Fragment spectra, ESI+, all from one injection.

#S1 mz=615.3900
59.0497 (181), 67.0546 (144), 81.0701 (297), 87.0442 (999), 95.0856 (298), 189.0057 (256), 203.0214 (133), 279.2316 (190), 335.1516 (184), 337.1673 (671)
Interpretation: Ranked ion formulas (unconfirmed): C33H59O8S+, score 0.16. Fragments with one fitting formula: 95.0856 C7H11+, 87.0442 C4H7O2+, 81.0701 C6H9+, 67.0546 C5H7+, 59.0497 C3H7O+. Retention time: 6.5 min.

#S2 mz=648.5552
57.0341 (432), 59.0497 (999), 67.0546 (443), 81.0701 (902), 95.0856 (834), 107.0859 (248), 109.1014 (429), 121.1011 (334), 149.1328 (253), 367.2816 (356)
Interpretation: Best ion formula, uncertain: C40H74NO5+. Estimated probability 0.74. Retention time: 6.8 min.
Fragment ions: 149.1328 C11H17+ | 109.1014 C8H13+ | 107.0859 C8H11+ | 95.0856 C7H11+ | 81.0701 C6H9+ | 67.0546 C5H7+ | 59.0497 C3H7O+ | 57.0341 C3H5O+

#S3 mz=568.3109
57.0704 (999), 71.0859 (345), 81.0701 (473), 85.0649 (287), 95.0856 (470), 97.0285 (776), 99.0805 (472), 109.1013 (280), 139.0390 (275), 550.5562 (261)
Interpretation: Ranked ion formulas (unconfirmed): C29H46NO10+, score 0.24. Fragments with one fitting formula: 109.1013 C8H13+, 95.0856 C7H11+, 81.0701 C6H9+, 71.0859 C5H11+, 57.0704 C4H9+. Retention time: 5.6 min.

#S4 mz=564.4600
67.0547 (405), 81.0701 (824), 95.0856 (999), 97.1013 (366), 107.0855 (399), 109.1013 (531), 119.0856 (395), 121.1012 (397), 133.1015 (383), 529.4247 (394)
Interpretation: Ranked ion formulas (unconfirmed): C34H62NO5+, score 0.50. Neutral losses: H2O + NH3 to 529.4247. Fragments with one fitting formula: 119.0856 C9H11+, 109.1013 C8H13+, 107.0855 C8H11+, 97.1013 C7H13+, 95.0856 C7H11+, 81.0701 C6H9+, 67.0547 C5H7+. Retention time: 6.1 min.

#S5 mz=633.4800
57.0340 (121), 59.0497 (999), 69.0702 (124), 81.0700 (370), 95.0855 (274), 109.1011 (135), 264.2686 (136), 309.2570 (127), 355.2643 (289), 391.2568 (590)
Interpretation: Fragments with one fitting formula: 109.1011 C8H13+, 95.0855 C7H11+, 81.0700 C6H9+, 69.0702 C5H9+, 59.0497 C3H7O+, 57.0340 C3H5O+. Retention time: 6.8 min.

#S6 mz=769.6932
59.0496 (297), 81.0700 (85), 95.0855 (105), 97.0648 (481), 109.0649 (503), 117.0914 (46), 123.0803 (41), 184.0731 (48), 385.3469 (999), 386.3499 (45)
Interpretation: Fragments with one fitting formula: 95.0855 C7H11+, 81.0700 C6H9+, 59.0496 C3H7O+. Retention time: 7.0 min.

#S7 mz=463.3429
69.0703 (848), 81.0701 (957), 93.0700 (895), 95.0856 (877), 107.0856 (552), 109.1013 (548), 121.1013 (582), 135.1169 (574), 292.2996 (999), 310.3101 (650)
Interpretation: Ion formula C28H47O5+; adduct and structure open. Estimated probability 0.95. Retention time: 5.2 min.
Fragment ions: 135.1169 C10H15+ | 109.1013 C8H13+ | 107.0856 C8H11+ | 95.0856 C7H11+ | 93.0700 C7H9+ | 81.0701 C6H9+ | 69.0703 C5H9+

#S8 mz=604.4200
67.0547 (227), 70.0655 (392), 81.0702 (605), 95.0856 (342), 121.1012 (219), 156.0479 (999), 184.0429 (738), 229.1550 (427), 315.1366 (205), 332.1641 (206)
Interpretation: Fragments with one fitting formula: 95.0856 C7H11+, 81.0702 C6H9+, 70.0655 C4H8N+, 67.0547 C5H7+. Retention time: 5.3 min.

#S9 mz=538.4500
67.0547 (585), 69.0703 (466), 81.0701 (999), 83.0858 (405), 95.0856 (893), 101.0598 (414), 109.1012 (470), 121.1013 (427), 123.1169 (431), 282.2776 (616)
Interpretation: Ranked ion formulas (unconfirmed): C32H60NO5+, score 0.52. Assuming C32H60NO5+: assigned ions: 282.2776 C18H36NO+, 123.1169 C9H15+, 109.1012 C8H13+, 101.0598 C5H9O2+, 95.0856 C7H11+, 83.0858 C6H11+, 81.0701 C6H9+, 69.0703 C5H9+, 67.0547 C5H7+. Retention time: 5.8 min.

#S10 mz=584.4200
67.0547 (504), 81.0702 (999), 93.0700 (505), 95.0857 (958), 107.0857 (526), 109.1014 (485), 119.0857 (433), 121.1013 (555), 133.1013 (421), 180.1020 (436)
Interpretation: Fragments with one fitting formula: 119.0857 C9H11+, 109.1014 C8H13+, 107.0857 C8H11+, 95.0857 C7H11+, 93.0700 C7H9+, 81.0702 C6H9+, 67.0547 C5H7+. Retention time: 5.0 min.

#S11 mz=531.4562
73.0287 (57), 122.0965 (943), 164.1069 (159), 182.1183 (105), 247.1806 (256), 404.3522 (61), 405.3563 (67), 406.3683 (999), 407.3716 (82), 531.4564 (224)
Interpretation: Fragments with one fitting formula: 122.0965 C8H12N+, 73.0287 C3H5O2+. Retention time: 6.5 min.

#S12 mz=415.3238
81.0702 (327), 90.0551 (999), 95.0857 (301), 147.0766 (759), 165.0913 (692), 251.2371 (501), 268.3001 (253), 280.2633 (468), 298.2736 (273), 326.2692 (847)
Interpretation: Best ion formula, uncertain: C27H43O3+. This scan alone may not settle the call. Estimated probability 0.66. Retention time: 5.3 min.
Fragment ions: 251.2371 C17H31O+ | 165.0913 C10H13O2+ | 95.0857 C7H11+ | 81.0702 C6H9+

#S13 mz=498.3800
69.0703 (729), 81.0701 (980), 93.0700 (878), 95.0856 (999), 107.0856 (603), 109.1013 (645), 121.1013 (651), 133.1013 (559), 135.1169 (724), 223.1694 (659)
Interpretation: Ranked ion formulas (unconfirmed): C28H52NO6+, score 0.61. Assuming C28H52NO6+: main product ions: 223.1694 C14H23O2+, 135.1169 C10H15+, 109.1013 C8H13+, 107.0856 C8H11+, 95.0856 C7H11+, 93.0700 C7H9+, 81.0701 C6H9+, 69.0703 C5H9+. Retention time: 5.2 min.

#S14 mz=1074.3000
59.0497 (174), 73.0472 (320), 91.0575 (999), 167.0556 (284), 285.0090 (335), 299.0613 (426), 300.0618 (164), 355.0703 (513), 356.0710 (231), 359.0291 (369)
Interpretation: Likely siloxane background ion. Estimated probability 0.95. Retention time: 6.7 min.

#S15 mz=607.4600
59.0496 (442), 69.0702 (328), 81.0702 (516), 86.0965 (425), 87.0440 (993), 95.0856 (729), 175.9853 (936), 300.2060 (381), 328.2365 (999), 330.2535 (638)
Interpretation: Fragments with one fitting formula: 95.0856 C7H11+, 87.0440 C4H7O2+, 86.0965 C5H12N+, 81.0702 C6H9+, 69.0702 C5H9+, 59.0496 C3H7O+. Retention time: 7.0 min.

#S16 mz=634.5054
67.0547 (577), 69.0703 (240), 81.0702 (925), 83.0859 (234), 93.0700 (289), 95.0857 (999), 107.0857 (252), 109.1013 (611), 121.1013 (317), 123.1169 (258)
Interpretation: Ranked ion formulas (unconfirmed): C38H68NO6+, score 0.51. Top candidate: [M+NH4]+ of C38H64O6. Assuming C38H68NO6+: assigned ions: 123.1169 C9H15+, 109.1013 C8H13+, 107.0857 C8H11+, 95.0857 C7H11+, 93.0700 C7H9+, 83.0859 C6H11+, 81.0702 C6H9+, 69.0703 C5H9+, 67.0547 C5H7+. Retention time: 6.0 min.

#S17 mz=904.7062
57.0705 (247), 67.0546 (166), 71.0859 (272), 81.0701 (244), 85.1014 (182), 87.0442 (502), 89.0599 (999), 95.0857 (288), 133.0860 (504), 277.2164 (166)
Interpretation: Fragments with one fitting formula: 95.0857 C7H11+, 89.0599 C4H9O2+, 87.0442 C4H7O2+, 85.1014 C6H13+, 81.0701 C6H9+, 71.0859 C5H11+, 67.0546 C5H7+, 57.0705 C4H9+. Retention time: 6.2 min.

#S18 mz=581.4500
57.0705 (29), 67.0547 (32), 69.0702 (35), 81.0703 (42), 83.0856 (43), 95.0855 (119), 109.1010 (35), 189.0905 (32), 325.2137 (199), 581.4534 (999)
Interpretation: Ranked ion formulas (unconfirmed): C33H61N2O6+, score 0.08. Fragments with one fitting formula: 109.1010 C8H13+, 95.0855 C7H11+, 83.0856 C6H11+, 81.0703 C6H9+, 69.0702 C5H9+, 67.0547 C5H7+, 57.0705 C4H9+. Retention time: 7.1 min.

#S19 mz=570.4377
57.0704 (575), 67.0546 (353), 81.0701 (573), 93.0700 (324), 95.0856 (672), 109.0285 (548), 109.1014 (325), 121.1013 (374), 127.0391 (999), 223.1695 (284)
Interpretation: Fragments with one fitting formula: 109.1014 C8H13+, 95.0856 C7H11+, 93.0700 C7H9+, 81.0701 C6H9+, 67.0546 C5H7+, 57.0704 C4H9+. Retention time: 5.2 min.

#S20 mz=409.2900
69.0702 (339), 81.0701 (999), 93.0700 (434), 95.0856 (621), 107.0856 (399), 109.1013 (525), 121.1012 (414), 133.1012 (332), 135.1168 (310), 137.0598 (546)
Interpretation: Ranked ion formulas (unconfirmed): C22H42NaO5+, score 0.10. Fragments with one fitting formula: 135.1168 C10H15+, 109.1013 C8H13+, 107.0856 C8H11+, 95.0856 C7H11+, 93.0700 C7H9+, 81.0701 C6H9+, 69.0702 C5H9+. Retention time: 5.4 min.

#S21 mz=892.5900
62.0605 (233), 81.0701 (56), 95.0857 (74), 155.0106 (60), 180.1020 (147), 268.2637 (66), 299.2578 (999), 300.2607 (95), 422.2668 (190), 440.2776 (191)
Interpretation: Fragments with one fitting formula: 95.0857 C7H11+, 81.0701 C6H9+, 62.0605 C2H8NO+. Retention time: 5.0 min.

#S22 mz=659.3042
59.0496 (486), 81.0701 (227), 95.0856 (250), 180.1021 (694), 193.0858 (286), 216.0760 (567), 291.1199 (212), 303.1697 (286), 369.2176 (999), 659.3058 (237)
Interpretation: Fragments with one fitting formula: 95.0856 C7H11+, 81.0701 C6H9+, 59.0496 C3H7O+. Retention time: 5.6 min.

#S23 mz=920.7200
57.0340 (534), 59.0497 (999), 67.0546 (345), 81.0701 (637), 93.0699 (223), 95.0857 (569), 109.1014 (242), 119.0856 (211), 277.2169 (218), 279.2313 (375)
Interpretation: Fragments with one fitting formula: 119.0856 C9H11+, 109.1014 C8H13+, 95.0857 C7H11+, 93.0699 C7H9+, 81.0701 C6H9+, 67.0546 C5H7+, 59.0497 C3H7O+, 57.0340 C3H5O+. Retention time: 6.0 min.

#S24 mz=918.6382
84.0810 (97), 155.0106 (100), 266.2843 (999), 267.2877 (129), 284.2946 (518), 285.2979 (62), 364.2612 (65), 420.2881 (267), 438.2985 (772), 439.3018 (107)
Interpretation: Fragments with one fitting formula: 84.0810 C5H10N+. Retention time: 5.2 min.

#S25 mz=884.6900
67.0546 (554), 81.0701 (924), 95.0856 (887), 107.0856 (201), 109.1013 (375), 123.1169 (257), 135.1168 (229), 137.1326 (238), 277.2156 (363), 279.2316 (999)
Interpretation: Fragments with one fitting formula: 137.1326 C10H17+, 135.1168 C10H15+, 123.1169 C9H15+, 109.1013 C8H13+, 107.0856 C8H11+, 95.0856 C7H11+, 81.0701 C6H9+, 67.0546 C5H7+. Retention time: 6.9 min.

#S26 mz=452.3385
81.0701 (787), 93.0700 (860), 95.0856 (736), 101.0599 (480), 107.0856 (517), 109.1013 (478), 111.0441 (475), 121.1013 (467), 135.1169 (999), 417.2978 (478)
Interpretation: Best ion formula, uncertain: C26H46NO5+. Estimated probability 0.57. Retention time: 5.5 min.
Fragment ions: 417.2978 C26H41O4+ (loss of H2O + NH3) | 135.1169 C10H15+ | 111.0441 C6H7O2+ | 109.1013 C8H13+ | 107.0856 C8H11+ | 101.0599 C5H9O2+ | 95.0856 C7H11+ | 93.0700 C7H9+ | 81.0701 C6H9+

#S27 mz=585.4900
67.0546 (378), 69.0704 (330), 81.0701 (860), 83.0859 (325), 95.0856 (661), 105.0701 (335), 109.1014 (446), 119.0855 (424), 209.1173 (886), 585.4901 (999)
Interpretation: Best ion formula, uncertain: C38H65O4+. This scan alone may not settle the call. Estimated probability 0.75. Retention time: 6.9 min.
Fragment ions: 585.4901 C38H65O4+ precursor | 209.1173 C12H17O3+ | 119.0855 C9H11+ | 109.1014 C8H13+ | 105.0701 C8H9+ | 95.0856 C7H11+ | 83.0859 C6H11+ | 81.0701 C6H9+ | 69.0704 C5H9+ | 67.0546 C5H7+

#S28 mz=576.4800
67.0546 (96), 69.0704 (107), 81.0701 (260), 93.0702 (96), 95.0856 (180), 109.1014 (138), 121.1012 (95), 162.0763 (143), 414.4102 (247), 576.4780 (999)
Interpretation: Ranked ion formulas (unconfirmed): C32H66NO7+, score 0.54; C39H62NO2+, score 0.46. Top candidate: [M+H]+ of C32H65NO7. Assuming C32H66NO7+: peaks explained: 414.4102 C29H52N+, 162.0763 C6H12NO4+, 109.1014 C8H13+, 95.0856 C7H11+, 93.0702 C7H9+, 81.0701 C6H9+, 69.0704 C5H9+, 67.0546 C5H7+. Retention time: 7.0 min.

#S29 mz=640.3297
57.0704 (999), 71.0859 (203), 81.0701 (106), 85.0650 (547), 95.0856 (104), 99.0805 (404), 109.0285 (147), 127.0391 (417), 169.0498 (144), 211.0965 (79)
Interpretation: Ranked ion formulas (unconfirmed): C32H50NO12+, score 0.09. Fragments with one fitting formula: 95.0856 C7H11+, 81.0701 C6H9+, 71.0859 C5H11+, 57.0704 C4H9+. Retention time: 5.5 min.

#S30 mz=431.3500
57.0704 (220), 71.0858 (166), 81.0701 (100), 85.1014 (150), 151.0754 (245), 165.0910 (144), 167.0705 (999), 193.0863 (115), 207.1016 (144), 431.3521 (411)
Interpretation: C28H47O3+; most likely C28H46O3 as [M+H]+. No structure assigned. Class: Prenol lipids. Estimated probability 0.76. Retention time: 6.8 min.
Chance of each structure for C28H46O3 [M+H]+: 0.25 CC(=CCC1=C(O)C(C)=C(C)C(=O)C1=O)CCCC(C)CCCC(C)CCCC(C)C | 0.19 CC1=C(C)C2=C(CCC(C)(CCCC(C)CCCC(C)CCCC(C)C)O2)C(=O)C1=O | 0.03 2-hexadecyl-2,7,8-trimethyl-3,4-dihydrochromene-5,6-dione, CCCCCCCCCCCCCCCCC1(C)CCC2=C(O1)C(C)=C(C)C(=O)C2=O | 0.53 other
Fragment ions: 431.3521 C28H47O3+ precursor | 207.1016 C12H15O3+ | 193.0863 C11H13O3+ | 167.0705 C9H11O3+ | 165.0910 C10H13O2+ | 151.0754 C9H11O2+ | 85.1014 C6H13+ | 81.0701 C6H9+ | 71.0858 C5H11+ | 57.0704 C4H9+

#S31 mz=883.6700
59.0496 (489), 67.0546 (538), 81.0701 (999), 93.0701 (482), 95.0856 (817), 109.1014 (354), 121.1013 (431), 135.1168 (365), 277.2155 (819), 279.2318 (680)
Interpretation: Fragments with one fitting formula: 135.1168 C10H15+, 109.1014 C8H13+, 95.0856 C7H11+, 93.0701 C7H9+, 81.0701 C6H9+, 67.0546 C5H7+, 59.0496 C3H7O+. Retention time: 6.4 min.

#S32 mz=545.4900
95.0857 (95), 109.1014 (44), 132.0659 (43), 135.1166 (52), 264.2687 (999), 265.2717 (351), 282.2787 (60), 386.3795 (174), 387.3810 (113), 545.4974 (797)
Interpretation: Fragments with one fitting formula: 135.1166 C10H15+, 95.0857 C7H11+. Retention time: 7.1 min.

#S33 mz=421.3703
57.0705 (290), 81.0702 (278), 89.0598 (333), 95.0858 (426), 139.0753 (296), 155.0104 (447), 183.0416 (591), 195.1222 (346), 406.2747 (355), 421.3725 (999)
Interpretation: Fragments with one fitting formula: 95.0858 C7H11+, 89.0598 C4H9O2+, 81.0702 C6H9+, 57.0705 C4H9+. Retention time: 5.9 min.

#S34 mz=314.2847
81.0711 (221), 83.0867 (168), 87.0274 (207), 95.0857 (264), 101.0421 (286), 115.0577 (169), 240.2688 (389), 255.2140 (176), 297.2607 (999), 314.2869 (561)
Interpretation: Fragments with one fitting formula: 95.0857 C7H11+, 83.0867 C6H11+, 81.0711 C6H9+. Retention time: 5.7 min.

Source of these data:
Instrument: Q Exactive
Method: C18 positive ESI, Q Exactive
Run type: blank
Study: Amerindians UrbanizationGradient
